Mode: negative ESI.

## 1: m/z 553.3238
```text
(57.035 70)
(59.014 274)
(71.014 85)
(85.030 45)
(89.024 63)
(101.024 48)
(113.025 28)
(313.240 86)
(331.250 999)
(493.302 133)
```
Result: Losses from the precursor: C2H4O2 to 493.302. Tentative formulas, best first: C26H49O12- 0.79; C27H45N4O8- 0.21. If C26H49O12-: main product ions: 493.302 C24H45O10-, 331.250 C18H35O5-, 313.240 C18H33O4-, 101.024 C4H5O3-, 89.024 C3H5O3-, 85.030 C4H5O2-, 71.014 C3H3O2-, 59.014 C2H3O2-, 57.035 C3H5O-. Energy setting: 27.5.

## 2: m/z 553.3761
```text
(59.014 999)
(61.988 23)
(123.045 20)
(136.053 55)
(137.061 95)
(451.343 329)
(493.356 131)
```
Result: Losses from the precursor: C2H4O2 to 493.356. Small ions: 59.014 C2H3O2-. Tentative formulas, best first: C31H53O8- 0.29. Energy setting: 27.5.

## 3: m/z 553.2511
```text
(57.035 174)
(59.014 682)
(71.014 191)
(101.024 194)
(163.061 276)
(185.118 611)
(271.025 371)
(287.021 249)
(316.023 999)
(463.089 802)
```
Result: Small ions: 101.024 C4H5O3-, 71.014 C3H3O2-, 59.014 C2H3O2-, 57.035 C3H5O-. Energy setting: 27.5.

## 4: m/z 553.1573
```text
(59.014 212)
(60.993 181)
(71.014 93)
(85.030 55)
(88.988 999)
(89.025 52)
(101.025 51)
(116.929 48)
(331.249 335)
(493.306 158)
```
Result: Ion formula probably C25H29O14-. Estimated probability 0.85. Energy setting: 27.5.
Annotated peaks: m/z 59.014 C2H3O2- | m/z 60.993 CHO3- | m/z 71.014 C3H3O2- | m/z 85.030 C4H5O2- | m/z 88.988 C2HO4- | m/z 89.025 C3H5O3- | m/z 101.025 C4H5O3-

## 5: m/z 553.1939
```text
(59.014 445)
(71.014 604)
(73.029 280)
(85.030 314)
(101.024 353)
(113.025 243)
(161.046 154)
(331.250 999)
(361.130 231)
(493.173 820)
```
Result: Losses from the precursor: C2H4O2 to 493.173. Small ions: 113.025 C5H5O3-, 101.024 C4H5O3-, 85.030 C4H5O2-, 73.029 C3H5O2-, 71.014 C3H3O2-, 59.014 C2H3O2-. Commonly read as 113.025 (hexuronic acid or hexose fragment), though other structures fit. Energy setting: 27.5.

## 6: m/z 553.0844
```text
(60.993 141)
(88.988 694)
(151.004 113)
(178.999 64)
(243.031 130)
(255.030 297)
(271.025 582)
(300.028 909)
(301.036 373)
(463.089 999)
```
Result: Ion C23H21O16-, likely [M-H]- of C23H22O16; structure open. Estimated probability 0.73. Energy setting: 27.5.
Annotated peaks: m/z 60.993 CHO3- | m/z 88.988 C2HO4- | m/z 243.031 C13H7O5- | m/z 300.028 C15H8O7-• | m/z 301.036 C15H9O7- | m/z 463.089 C21H19O12- (C2H2O4 lost)

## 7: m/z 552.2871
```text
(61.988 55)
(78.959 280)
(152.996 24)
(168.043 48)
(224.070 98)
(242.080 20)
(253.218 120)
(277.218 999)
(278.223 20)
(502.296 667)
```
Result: Tentatively the lipid LPC 18:3 (C26H48NO7P, [M+Cl]-). Estimated probability 0.59. Energy setting: 27.5.
Annotated peaks: m/z 253.218 C16H29O2- | m/z 277.218 C18H29O2-

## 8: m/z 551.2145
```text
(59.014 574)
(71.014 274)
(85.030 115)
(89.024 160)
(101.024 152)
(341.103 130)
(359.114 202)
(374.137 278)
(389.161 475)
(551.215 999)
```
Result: Tentatively COc1cc(C2c3c(cc(OC)c(O)c3OC)CC(CO)C2COC2OC(CO)C(O)C(O)C2O)ccc1O or a related isomer (C27H36O12, [M-H]-). Class: Lignan glycosides. Estimated probability 0.51. Energy setting: 27.5.
Annotated peaks: m/z 59.014 C2H3O2- | m/z 71.014 C3H3O2- | m/z 85.030 C4H5O2- | m/z 89.024 C3H5O3- | m/z 101.024 C4H5O3- | m/z 341.103 C19H17O6- | m/z 359.114 C19H19O7- | m/z 374.137 C20H22O7-• | m/z 389.161 C21H25O7- | m/z 551.215 C27H35O12- (precursor)

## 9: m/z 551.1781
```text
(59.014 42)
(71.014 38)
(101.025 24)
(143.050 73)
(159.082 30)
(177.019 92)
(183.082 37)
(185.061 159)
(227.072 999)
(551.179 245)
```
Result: Tentatively OCC1OC(Oc2cc(C=Cc3ccc(O)cc3)cc(OC3OC(CO)C(O)C(O)C3O)c2)C(O)C(O)C1O or a related isomer (C26H32O13, [M-H]-). Class: Stilbenes. Estimated probability 0.52. Energy setting: 27.5.
Annotated peaks: m/z 59.014 C2H3O2- | m/z 143.050 C10H7O- | m/z 177.019 C9H5O4- | m/z 185.061 C12H9O2- | m/z 227.072 C14H11O3- | m/z 551.179 C26H31O13- (precursor)
Possible structures for C26H32O13 [M-H]- (probability): Resveratrol 3,4'-diglucoside, OCC1OC(Oc2ccc(C=Cc3cc(O)cc(OC4OC(CO)C(O)C(O)C4O)c3)cc2)C(O)C(O)C1O (6%) | OCC1OC(Oc2cc(C=Cc3ccc(O)cc3)cc(OC3OC(CO)C(O)C(O)C3O)c2)C(O)C(O)C1O (4%) | none of these (90%)

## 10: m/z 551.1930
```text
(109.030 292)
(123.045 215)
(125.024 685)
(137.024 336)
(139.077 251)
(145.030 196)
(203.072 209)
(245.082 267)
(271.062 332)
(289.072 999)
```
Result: Ion formula probably C30H31O10-. Estimated probability 0.59. Energy setting: 27.5.
Annotated peaks: m/z 109.030 C6H5O2- | m/z 123.045 C7H7O2- | m/z 125.024 C6H5O3- | m/z 137.024 C7H5O3- | m/z 139.077 C8H11O2- | m/z 145.030 C9H5O2- | m/z 203.072 C12H11O3- | m/z 245.082 C14H13O4- | m/z 271.062 C15H11O5- | m/z 289.072 C15H13O6-

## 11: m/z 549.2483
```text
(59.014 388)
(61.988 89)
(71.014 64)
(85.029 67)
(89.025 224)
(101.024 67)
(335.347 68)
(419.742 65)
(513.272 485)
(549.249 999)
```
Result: Losses from the precursor: HCl to 513.272. Small ions: 101.024 C4H5O3-, 89.025 C3H5O3-, 85.029 C4H5O2-, 71.014 C3H3O2-, 59.014 C2H3O2-. Commonly read as 89.025 (lactate), though other structures fit. Energy setting: 27.5.

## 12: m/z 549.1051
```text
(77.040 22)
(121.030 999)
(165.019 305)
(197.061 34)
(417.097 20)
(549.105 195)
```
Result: Tentatively O=C(O)c1ccc(C(=O)OCCOC(=O)c2ccc(C(=O)OCCOC(=O)c3ccc(C(=O)O)cc3)cc2)cc1 or a related isomer (C28H22O12, [M-H]-). Estimated probability 0.50. Energy setting: 27.5.
Annotated peaks: m/z 121.030 C7H5O2- | m/z 165.019 C8H5O4- | m/z 549.105 C28H21O12- (precursor)
Possible structures for C28H22O12 [M-H]- (probability): O=C(O)c1ccc(C(=O)OCCOC(=O)c2ccc(C(=O)OCCOC(=O)c3ccc(C(=O)O)cc3)cc2)cc1 (38%) | none of these (62%)

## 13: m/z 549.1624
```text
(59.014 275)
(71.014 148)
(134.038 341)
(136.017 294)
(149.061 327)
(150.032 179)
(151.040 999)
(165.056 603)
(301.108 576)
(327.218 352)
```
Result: Ion formula probably C26H29O13-. Estimated probability 0.67. Energy setting: 27.5.
Annotated peaks: m/z 59.014 C2H3O2- | m/z 71.014 C3H3O2- | m/z 134.038 C8H6O2-• | m/z 136.017 C7H4O3-• | m/z 149.061 C9H9O2- | m/z 150.032 C8H6O3-• | m/z 151.040 C8H7O3- | m/z 165.056 C9H9O3- | m/z 301.108 C17H17O5-

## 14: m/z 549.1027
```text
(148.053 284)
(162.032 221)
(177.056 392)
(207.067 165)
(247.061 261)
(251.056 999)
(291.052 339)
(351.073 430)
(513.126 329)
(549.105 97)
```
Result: Tentative formulas, best first: C28H21O12- 0.79. If right, neutral C28H22O12, [M-H]-. If C28H21O12-: fragments: 351.073 C16H15O9-, 291.052 C14H11O7-, 251.056 C12H11O6-, 247.061 C13H11O5-, 207.067 C11H11O4-, 177.056 C10H9O3-. Energy setting: 27.5.

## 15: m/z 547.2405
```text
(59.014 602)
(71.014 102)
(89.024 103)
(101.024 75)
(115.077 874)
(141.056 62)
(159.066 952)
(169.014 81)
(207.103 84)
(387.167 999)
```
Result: Tentative formulas, best first: C25H39O13- 0.84. If C25H39O13-: fragments: 387.167 C18H27O9-, 207.103 C12H15O3-, 169.014 C7H5O5-, 159.066 C7H11O4-, 141.056 C7H9O3-, 115.077 C6H11O2-, 101.024 C4H5O3-, 89.024 C3H5O3-, 71.014 C3H3O2-, 59.014 C2H3O2-. Energy setting: 27.5.

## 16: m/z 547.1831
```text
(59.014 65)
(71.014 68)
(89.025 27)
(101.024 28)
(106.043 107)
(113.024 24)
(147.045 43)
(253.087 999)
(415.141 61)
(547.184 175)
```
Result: Ion formula probably C27H31O12-. Estimated probability 0.79. Energy setting: 27.5.
Annotated peaks: m/z 59.014 C2H3O2- | m/z 71.014 C3H3O2- | m/z 106.043 C7H6O-• | m/z 147.045 C9H7O2- | m/z 253.087 C16H13O3- | m/z 415.141 C22H23O8- | m/z 547.184 C27H31O12- (precursor)

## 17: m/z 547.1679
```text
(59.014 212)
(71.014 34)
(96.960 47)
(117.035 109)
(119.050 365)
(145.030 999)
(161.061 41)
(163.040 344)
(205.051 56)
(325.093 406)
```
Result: Tentatively O=C(C=Cc1ccc(O)cc1)OCC1OC(O)C(OC2OC(CO)C(O)C(O)C2O)C(O)C1O or a related isomer (C21H28O13, [M+CH3COO]-). Estimated probability 0.61. Energy setting: 27.5.
Annotated peaks: m/z 59.014 C2H3O2- | m/z 117.035 C8H5O- | m/z 119.050 C8H7O- | m/z 145.030 C9H5O2- | m/z 161.061 C10H9O2- | m/z 163.040 C9H7O3- | m/z 205.051 C11H9O4- | m/z 325.093 C15H17O8-
Possible structures for C21H28O13 [M+CH3COO]- (probability): O=C(C=Cc1ccc(O)cc1)OCC1OC(OC2(CO)OC(CO)C(O)C2O)C(O)C(O)C1O (6%) | O=C(C=Cc1ccc(O)cc1)OCC1OC(O)C(OC2OC(CO)C(O)C(O)C2O)C(O)C1O (6%) | none of these (88%)

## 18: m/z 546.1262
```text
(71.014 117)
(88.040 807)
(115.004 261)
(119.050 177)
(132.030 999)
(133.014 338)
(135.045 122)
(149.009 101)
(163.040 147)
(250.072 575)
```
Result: Tentative formulas, best first: C25H24NO13- 0.72. If right, neutral C25H25NO13, [M-H]-. If C25H24NO13-: assigned ions: 250.072 C12H12NO5-, 163.040 C9H7O3-, 149.009 C4H5O6-, 135.045 C8H7O2-, 133.014 C4H5O5-, 132.030 C4H6NO4-, 119.050 C8H7O-, 115.004 C4H3O4-, 88.040 C3H6NO2-, 71.014 C3H3O2-. Energy setting: 27.5.

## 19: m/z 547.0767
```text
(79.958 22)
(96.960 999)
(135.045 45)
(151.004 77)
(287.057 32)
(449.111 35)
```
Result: Tentative formulas, best first: C21H23O15S- 0.64. If right, neutral C21H24O15S, [M-H]-. If C21H23O15S-: main product ions: 135.045 C8H7O2-, 96.960 HO4S-. Energy setting: 27.5.

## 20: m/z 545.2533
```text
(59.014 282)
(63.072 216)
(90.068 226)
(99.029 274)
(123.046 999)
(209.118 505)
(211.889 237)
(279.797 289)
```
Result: Small ions: 123.046 C7H7O2-, 59.014 C2H3O2-. Tentative formulas, best first: C33H37O7- 0.42. Energy setting: 27.5.

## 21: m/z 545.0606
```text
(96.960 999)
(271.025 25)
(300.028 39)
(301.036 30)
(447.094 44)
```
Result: Likely inorganic or metal-containing ion. Estimated probability 0.80. Energy setting: 27.5.

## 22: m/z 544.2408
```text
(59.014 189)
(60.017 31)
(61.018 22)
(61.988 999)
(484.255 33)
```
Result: Small ions: 59.014 C2H3O2-. Tentative formulas, best first: C25H38NO12- 0.70; C26H42NO7S2- 0.11. Energy setting: 27.5.

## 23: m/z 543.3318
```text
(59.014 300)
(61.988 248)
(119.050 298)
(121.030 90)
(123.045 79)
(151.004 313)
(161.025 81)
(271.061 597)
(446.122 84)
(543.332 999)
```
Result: Tentative formulas, best first: C32H47O7- 0.70. If C32H47O7-: fragment formulas: 271.061 C15H11O5-, 161.025 C9H5O3-, 123.045 C7H7O2-, 121.030 C7H5O2-, 119.050 C8H7O-, 59.014 C2H3O2-. Energy setting: 27.5.

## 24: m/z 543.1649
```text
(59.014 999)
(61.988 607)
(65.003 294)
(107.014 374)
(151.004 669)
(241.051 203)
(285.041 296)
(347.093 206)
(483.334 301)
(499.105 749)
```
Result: Small ions: 59.014 C2H3O2-. Tentative formulas, best first: C23H31N2O11S- 0.48. Energy setting: 27.5.

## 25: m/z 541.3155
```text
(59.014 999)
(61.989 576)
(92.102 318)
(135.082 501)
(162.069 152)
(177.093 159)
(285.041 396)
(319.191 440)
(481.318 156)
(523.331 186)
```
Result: Small ions: 135.082 C9H11O-, 59.014 C2H3O2-. Energy setting: 27.5.

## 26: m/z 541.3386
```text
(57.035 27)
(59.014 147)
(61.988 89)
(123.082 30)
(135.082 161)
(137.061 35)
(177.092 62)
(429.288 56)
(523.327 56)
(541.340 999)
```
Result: Small ions: 135.082 C9H11O-, 123.082 C8H11O-, 59.014 C2H3O2-, 57.035 C3H5O-. Energy setting: 27.5.

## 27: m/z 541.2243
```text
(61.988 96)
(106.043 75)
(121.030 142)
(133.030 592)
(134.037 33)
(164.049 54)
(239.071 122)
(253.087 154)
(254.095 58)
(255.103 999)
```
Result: Tentatively COc1cc(C=Cc2ccc(OC(c3cc(OC)cc(OC)c3)C(OC)c3ccc(O)cc3)cc2)cc(OC)c1 or a related isomer (C33H34O7, [M-H]-). Estimated probability 0.64. Energy setting: 27.5.
Annotated peaks: m/z 121.030 C7H5O2- | m/z 133.030 C8H5O2- | m/z 239.071 C15H11O3- | m/z 253.087 C16H13O3- | m/z 255.103 C16H15O3-

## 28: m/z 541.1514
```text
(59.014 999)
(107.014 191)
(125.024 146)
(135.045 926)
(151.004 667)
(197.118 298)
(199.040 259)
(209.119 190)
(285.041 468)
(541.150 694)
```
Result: Tentative formulas, best first: C19H29N2O16- 0.63; C31H25O9- 0.35. If C19H29N2O16-: main product ions: 285.041 C15H9O6-, 209.119 C12H17O3-, 199.040 C12H7O3-, 197.118 C11H17O3-, 135.045 C8H7O2-, 125.024 C6H5O3-, 59.014 C2H3O2-. Energy setting: 27.5.

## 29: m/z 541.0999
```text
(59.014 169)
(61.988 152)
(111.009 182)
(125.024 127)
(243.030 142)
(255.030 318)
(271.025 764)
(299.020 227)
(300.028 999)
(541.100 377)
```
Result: Ion formula probably C26H21O13-. Estimated probability 0.80. Energy setting: 27.5.
Annotated peaks: m/z 59.014 C2H3O2- | m/z 111.009 C5H3O3- | m/z 125.024 C6H5O3- | m/z 243.030 C13H7O5- | m/z 300.028 C15H8O7-• | m/z 541.100 C26H21O13- (precursor)

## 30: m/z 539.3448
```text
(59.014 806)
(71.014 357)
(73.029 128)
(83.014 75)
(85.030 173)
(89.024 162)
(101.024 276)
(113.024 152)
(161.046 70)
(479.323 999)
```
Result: Ion formula probably C26H51O11-. Estimated probability 0.79. Energy setting: 27.5.
Annotated peaks: m/z 59.014 C2H3O2- | m/z 71.014 C3H3O2- | m/z 73.029 C3H5O2- | m/z 83.014 C4H3O2- | m/z 85.030 C4H5O2- | m/z 89.024 C3H5O3- | m/z 101.024 C4H5O3- | m/z 113.024 C5H5O3- | m/z 161.046 C6H9O5- | m/z 479.323 C24H47O9- (C2H4O2 lost)

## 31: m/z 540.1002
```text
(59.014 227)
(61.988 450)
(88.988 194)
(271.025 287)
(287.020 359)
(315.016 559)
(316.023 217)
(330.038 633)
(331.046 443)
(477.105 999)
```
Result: Tentative formulas, best first: C22H22NO15- 0.82; C23H26NO10S2- 0.14. If C22H22NO15-: fragment formulas: 331.046 C16H11O8-, 88.988 C2HO4-, 59.014 C2H3O2-. Energy setting: 27.5.

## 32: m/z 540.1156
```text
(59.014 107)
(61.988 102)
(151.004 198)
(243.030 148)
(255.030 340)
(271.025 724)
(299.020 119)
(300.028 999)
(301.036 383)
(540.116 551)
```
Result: Small ions: 59.014 C2H3O2-. Tentative formulas, best first: C26H22NO12- 0.45. Energy setting: 27.5.

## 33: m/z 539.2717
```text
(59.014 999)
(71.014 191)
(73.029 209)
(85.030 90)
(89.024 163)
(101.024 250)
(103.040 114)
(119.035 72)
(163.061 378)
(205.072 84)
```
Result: Ion C24H43O13-, likely [M+CH3COO]- of C22H40O11; structure open. Class: Fatty Acyls. Estimated probability 0.81. Energy setting: 27.5.
Annotated peaks: m/z 59.014 C2H3O2- | m/z 71.014 C3H3O2- | m/z 73.029 C3H5O2- | m/z 85.030 C4H5O2- | m/z 89.024 C3H5O3- | m/z 101.024 C4H5O3- | m/z 103.040 C4H7O3- | m/z 119.035 C4H7O4- | m/z 163.061 C6H11O5- | m/z 205.072 C8H13O6-

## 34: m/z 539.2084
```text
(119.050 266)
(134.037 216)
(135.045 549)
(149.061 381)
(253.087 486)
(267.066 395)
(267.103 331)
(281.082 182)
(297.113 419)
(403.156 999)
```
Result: Ion formula probably C33H31O7-. Estimated probability 0.88. Energy setting: 27.5.
Annotated peaks: m/z 119.050 C8H7O- | m/z 134.037 C8H6O2-• | m/z 135.045 C8H7O2- | m/z 149.061 C9H9O2- | m/z 253.087 C16H13O3- | m/z 267.066 C16H11O4- | m/z 267.103 C17H15O3- | m/z 281.082 C17H13O4- | m/z 297.113 C18H17O4- | m/z 403.156 C25H23O5-

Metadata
Source given for the study: Cercis glabra
Acquired on: Q Exactive
Dataset: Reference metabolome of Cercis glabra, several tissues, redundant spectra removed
